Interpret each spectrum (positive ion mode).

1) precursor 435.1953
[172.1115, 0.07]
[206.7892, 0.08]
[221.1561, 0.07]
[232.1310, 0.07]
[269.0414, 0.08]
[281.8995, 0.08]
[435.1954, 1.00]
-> Best ion formula, uncertain: C17H28N6NaO6+. Another ion of the same compound would help confirm this. RT 633 s. CE 35.

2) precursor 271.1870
[58.9427, 0.09]
[70.0647, 1.00] <C4H8N+>
[95.9072, 0.10]
[115.0860, 0.28] <C5H11N2O+>
[123.9150, 0.09]
[167.1165, 0.11] <C9H15N2O+>
[172.1563, 0.10]
[174.1344, 0.13] <C6H16N5O+>
[185.1030, 0.12] <C7H13N4O2+>
[195.1120, 0.18]
[212.1390, 0.10] <C10H18N3O2+>
[230.8941, 0.10]
[254.1595, 0.12] <C11H20N5O2+>
[271.1865, 0.84] <precursor>
-> Ion C11H23N6O2+, likely [M+H]+ of C11H22N6O2; structure open. Likely class: Carboxylic acids and derivatives. A better scan would help confirm this. RT 675 s. CE 35.

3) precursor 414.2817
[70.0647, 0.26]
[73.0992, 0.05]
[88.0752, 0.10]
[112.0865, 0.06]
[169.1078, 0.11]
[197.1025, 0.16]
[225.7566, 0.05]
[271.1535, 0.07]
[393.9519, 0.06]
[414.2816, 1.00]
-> No confident match or formula. RT 633 s. CE 35.

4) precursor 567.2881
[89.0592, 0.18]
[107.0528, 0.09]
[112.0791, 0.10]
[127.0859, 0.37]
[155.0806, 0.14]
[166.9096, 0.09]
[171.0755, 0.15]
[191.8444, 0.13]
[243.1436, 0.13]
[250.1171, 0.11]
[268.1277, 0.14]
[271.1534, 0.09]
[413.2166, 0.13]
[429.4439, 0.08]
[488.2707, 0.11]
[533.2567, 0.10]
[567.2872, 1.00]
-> Unassigned. RT 649 s. CE 35.

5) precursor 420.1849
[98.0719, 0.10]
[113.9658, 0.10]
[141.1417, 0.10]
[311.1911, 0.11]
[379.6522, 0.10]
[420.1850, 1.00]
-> Composition C17H27N5NaO6+; not identified further. Another ion of the same compound would help confirm this. RT 641 s. CE 35.

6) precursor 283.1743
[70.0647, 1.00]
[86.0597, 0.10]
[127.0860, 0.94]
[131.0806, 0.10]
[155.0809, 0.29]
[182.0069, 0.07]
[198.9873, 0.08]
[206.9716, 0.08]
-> No confident match or formula. RT 623 s. CE 35.

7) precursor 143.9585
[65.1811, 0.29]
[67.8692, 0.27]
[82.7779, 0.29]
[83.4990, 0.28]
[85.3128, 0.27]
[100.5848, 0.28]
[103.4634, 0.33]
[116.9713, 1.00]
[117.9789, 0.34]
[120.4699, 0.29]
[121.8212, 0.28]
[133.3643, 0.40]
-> Likely inorganic or metal-containing ion. A better scan would help confirm this. The spectrum may be mixed. RT 656 s. CE 35.

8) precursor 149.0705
[65.0382, 0.75] <C5H5+>
[105.0333, 0.31] <C7H5O+>
[108.0439, 1.00] <C6H6NO+>
[121.0279, 0.43]
[126.0544, 0.94]
[149.0704, 0.39] <precursor>
-> Best ion formula, uncertain: C8H9N2O+. The spectrum may be mixed. RT 659 s. CE 35.

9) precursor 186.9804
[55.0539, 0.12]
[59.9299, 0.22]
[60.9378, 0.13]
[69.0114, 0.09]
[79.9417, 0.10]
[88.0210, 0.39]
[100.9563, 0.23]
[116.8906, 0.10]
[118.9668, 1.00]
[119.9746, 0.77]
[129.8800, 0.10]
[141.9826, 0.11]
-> Likely inorganic or metal-containing ion. RT 656 s. CE 35.

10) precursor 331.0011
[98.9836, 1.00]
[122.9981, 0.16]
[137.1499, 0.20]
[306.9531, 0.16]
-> Likely inorganic or metal-containing ion. RT 663 s. CE 35.

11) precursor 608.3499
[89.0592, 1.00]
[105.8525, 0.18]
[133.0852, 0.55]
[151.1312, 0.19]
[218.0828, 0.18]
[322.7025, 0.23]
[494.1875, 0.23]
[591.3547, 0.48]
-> Not annotated. The spectrum may be mixed. RT 632 s. CE 35.

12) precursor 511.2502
[70.0648, 0.30] <C4H8N+>
[86.0596, 0.14] <C4H8NO+>
[89.0593, 0.19] <C4H9O2+>
[151.9270, 0.15]
[172.0057, 0.16]
[244.1281, 0.27] <C10H18N3O4+>
[282.3216, 0.16]
[364.1155, 0.18] <C19H16N4O4+•>
[461.5214, 0.16]
[511.2502, 1.00] <precursor>
-> Ion C22H35N6O8+, likely [M+H]+ of C22H34N6O8; structure open. A better scan would help confirm this. RT 630 s. CE 35.
Structure candidates for C22H34N6O8 [M+H]+, most likely first: 0.15 CC(NC(=O)C1CCCN1C(=O)CNC(=O)C1CC(O)CN1C(=O)C1CCCN1)C(=O)NCC(=O)O (in silico); 0.85 something else

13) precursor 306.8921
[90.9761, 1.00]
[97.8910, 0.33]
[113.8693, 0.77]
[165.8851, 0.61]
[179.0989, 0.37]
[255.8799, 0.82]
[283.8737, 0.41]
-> Likely inorganic or metal-containing ion. RT 656 s. CE 35.

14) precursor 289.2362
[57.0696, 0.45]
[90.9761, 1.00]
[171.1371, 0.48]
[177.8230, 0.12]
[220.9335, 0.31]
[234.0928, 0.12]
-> Ion C16H33O4+, likely [M+H]+ of C16H32O4; structure open. Some main peaks are unassigned, so the spectrum may be mixed. The spectrum may be mixed. RT 624 s. CE 35.

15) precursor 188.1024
[72.0804, 0.60] <C4H10N+>
[86.0595, 1.00] <C4H8NO+>
[92.8783, 0.27]
[101.9596, 0.28]
[121.9418, 0.25]
[137.0869, 0.26]
-> Best ion formula, uncertain: C7H14N3O3+. RT 659 s. CE 35.

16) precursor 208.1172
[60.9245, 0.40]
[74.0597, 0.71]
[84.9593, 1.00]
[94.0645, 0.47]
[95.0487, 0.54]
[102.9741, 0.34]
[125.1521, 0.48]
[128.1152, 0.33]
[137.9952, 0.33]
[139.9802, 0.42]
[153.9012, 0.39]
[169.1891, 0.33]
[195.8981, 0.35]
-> Ion C8H18NO5+, likely [M+H]+ of C8H17NO5; structure open. Some main peaks are unassigned, so the spectrum may be mixed. RT 627 s. CE 35.

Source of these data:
Sample origin: Homo sapiens
Acquired on: Obitrap ID-X Tribrid
Study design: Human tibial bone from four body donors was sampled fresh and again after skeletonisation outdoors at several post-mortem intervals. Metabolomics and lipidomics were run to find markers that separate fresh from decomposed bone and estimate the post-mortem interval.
Time: 834 days post-mortem
Method: HILIC, positive ESI, metabolomics
Clinical group: deceased body donor
Material: tibial bone
Decomposition stage: Skeletonised
Title: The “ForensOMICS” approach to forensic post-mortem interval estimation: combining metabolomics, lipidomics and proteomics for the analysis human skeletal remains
